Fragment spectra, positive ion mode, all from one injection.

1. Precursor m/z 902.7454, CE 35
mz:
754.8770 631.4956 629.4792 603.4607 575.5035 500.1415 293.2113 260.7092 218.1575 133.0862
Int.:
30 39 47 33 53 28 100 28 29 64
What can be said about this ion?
Tentative composition C55H100NO8+. The spectrum may be mixed. Eluted at 579 s.
Annotated peaks: 631.4956 C39H67O6+; 629.4792 C39H65O6+; 603.4607 C37H63O6+; 575.5035 C37H67O4+; 293.2113 C18H29O3+

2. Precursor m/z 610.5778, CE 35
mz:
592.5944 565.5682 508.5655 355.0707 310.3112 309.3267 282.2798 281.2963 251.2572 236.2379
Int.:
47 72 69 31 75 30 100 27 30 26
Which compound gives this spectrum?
Tentative composition C38H76NO4+. A better scan would help confirm this. Eluted at 579 s.

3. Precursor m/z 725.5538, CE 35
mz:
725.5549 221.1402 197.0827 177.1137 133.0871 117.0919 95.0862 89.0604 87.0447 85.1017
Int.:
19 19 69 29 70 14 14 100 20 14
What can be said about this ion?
Small ions: 95.0862 C7H11+, 89.0604 C4H9O2+, 87.0447 C4H7O2+, 85.1017 C6H13+. Possible markers: 89.0604 (polyethylene glycol unit). The spectrum may be mixed. Eluted at 580 s.

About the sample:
Organism or sample type: Homo sapiens
MS platform: Obitrap ID-X Tribrid
Clinical group: deceased body donor
Time: 219 days post-mortem
Decomposition stage: Skeletonised
Method: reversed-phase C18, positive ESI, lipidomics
Material: tibial bone
Data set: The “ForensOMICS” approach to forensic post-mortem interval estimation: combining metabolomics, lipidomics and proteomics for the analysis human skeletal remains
